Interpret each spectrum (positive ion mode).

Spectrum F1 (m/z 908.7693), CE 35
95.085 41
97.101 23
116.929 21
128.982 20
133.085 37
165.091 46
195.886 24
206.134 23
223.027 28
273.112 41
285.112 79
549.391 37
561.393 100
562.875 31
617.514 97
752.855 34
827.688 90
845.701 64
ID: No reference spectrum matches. Formula: undetermined. Low-mass fragments fit 165.091 C10H13O2+, 97.101 C7H13+, 95.085 C7H11+. Retention 10.2 min.

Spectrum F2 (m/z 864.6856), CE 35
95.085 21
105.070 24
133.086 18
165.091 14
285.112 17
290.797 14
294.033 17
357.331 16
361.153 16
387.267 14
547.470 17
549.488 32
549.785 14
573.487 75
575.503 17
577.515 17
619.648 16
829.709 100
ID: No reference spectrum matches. Formula: undetermined. Low-mass fragments fit 165.091 C10H13O2+, 105.070 C8H9+, 95.085 C7H11+. The spectrum may be mixed. Retention 10.4 min.

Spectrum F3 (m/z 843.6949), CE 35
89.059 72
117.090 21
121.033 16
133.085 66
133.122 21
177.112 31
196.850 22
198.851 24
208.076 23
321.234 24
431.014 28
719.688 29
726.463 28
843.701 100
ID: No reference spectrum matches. Formula: undetermined. Low-mass fragments fit 133.122 C7H17O2+, 89.059 C4H9O2+. Possible markers: 89.059 (polyethylene glycol unit). The spectrum may be mixed. Retention 10.7 min.

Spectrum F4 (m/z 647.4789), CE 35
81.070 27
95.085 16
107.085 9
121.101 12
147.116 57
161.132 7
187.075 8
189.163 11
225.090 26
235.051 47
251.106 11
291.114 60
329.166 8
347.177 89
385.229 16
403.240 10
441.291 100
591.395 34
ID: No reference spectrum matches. Formula: undetermined. Low-mass fragments fit 161.132 C12H17+, 147.116 C11H15+, 121.101 C9H13+, 107.085 C8H11+, 95.085 C7H11+, 81.070 C6H9+. The spectrum may be mixed. Retention 10.1 min.

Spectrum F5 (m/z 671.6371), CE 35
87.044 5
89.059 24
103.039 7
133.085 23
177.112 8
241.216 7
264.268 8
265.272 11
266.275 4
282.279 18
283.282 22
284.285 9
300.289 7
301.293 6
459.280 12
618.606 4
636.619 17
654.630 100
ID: Ion formula C41H84NO5+; adduct and structure open. What was isolated is the M+1 isotope of that ion. Retention 9.6 min.

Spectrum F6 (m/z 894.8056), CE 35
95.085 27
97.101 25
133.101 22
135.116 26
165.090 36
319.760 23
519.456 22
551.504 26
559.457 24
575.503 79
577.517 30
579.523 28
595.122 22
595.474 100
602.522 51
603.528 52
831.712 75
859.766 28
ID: Best ion formula, uncertain: C55H106NO7+. What was isolated is the M+2 isotope of that ion. Retention 10.7 min.

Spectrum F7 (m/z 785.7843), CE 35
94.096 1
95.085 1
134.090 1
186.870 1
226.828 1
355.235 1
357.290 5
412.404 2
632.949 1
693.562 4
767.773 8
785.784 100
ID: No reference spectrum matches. Formula: undetermined. Precursor loses H2O to 767.773. Low-mass fragments fit 95.085 C7H11+. Retention 10.6 min.

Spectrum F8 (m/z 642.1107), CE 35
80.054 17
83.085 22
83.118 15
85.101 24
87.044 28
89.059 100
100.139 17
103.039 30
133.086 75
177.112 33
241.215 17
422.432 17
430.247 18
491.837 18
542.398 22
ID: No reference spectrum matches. Ranked ion formulas (unconfirmed): C20H29NNaO21+ (62% of fragment height). Low-mass fragments fit 103.039 C4H7O3+, 89.059 C4H9O2+, 87.044 C4H7O2+, 85.101 C6H13+, 83.085 C6H11+. Possible markers: 89.059 (polyethylene glycol unit). Retention 10.0 min.

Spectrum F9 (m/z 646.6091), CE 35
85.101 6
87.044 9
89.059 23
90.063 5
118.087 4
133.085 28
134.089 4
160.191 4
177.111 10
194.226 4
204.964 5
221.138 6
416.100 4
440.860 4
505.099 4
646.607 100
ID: Likely the lipid Cer 40:0;O2 (C40H81NO3, [M+Na]+). This ion alone may not settle the call. Confidence 0.90. The spectrum may be mixed. Retention 10.3 min.
Annotated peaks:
  m/z 646.607 C40H81NNaO3+ precursor
  m/z 118.087 C5H12NO2+
  m/z 87.044 C4H7O2+
  m/z 85.101 C6H13+

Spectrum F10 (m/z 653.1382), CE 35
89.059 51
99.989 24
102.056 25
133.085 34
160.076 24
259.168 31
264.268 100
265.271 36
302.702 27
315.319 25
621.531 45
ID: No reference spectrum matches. Formula: undetermined. Low-mass fragments fit 89.059 C4H9O2+. Possible markers: 89.059 (polyethylene glycol unit). Retention 10.0 min.

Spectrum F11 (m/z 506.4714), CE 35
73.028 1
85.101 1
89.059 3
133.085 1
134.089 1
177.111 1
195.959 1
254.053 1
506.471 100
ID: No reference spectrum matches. Formula: undetermined. Low-mass fragments fit 89.059 C4H9O2+, 85.101 C6H13+, 73.028 C3H5O2+. Possible markers: 89.059 (polyethylene glycol unit). Retention 10.1 min.

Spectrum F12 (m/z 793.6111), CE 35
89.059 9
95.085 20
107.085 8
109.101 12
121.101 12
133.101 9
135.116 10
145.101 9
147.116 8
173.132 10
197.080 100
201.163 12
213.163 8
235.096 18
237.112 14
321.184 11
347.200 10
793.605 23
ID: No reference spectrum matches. Formula: undetermined. Low-mass fragments fit 173.132 C13H17+, 147.116 C11H15+, 145.101 C11H13+, 135.116 C10H15+, 121.101 C9H13+, 109.101 C8H13+, 107.085 C8H11+, 95.085 C7H11+, 89.059 C4H9O2+. Retention 10.5 min.

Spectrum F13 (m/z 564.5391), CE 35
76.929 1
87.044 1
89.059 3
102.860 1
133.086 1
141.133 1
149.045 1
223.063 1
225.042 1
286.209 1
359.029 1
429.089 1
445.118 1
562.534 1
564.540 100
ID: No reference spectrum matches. Formula: undetermined. Low-mass fragments fit 89.059 C4H9O2+, 87.044 C4H7O2+. Possible markers: 89.059 (polyethylene glycol unit). Retention 10.3 min.

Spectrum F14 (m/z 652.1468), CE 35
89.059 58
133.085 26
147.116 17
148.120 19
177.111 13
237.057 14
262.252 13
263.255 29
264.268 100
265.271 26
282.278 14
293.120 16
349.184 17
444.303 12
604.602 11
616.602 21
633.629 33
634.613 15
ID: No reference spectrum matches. Formula: undetermined. Low-mass fragments fit 147.116 C11H15+, 89.059 C4H9O2+. Possible markers: 89.059 (polyethylene glycol unit). Retention 10.0 min.

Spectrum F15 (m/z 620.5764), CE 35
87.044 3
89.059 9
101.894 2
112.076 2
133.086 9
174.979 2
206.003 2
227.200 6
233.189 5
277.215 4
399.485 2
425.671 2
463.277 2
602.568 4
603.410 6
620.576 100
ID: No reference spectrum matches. Formula: undetermined. Low-mass fragments fit 89.059 C4H9O2+, 87.044 C4H7O2+. Possible markers: 89.059 (polyethylene glycol unit). The spectrum may be mixed. Retention 10.3 min.

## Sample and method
Organism or sample type: Homo sapiens
Acquired on: Obitrap ID-X Tribrid
Study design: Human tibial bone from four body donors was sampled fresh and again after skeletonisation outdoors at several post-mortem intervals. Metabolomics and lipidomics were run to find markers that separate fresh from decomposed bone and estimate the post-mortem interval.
Clinical group: deceased body donor
Decomposition stage: Skeletonised
Material: tibial bone
Time: 219 days post-mortem
Method: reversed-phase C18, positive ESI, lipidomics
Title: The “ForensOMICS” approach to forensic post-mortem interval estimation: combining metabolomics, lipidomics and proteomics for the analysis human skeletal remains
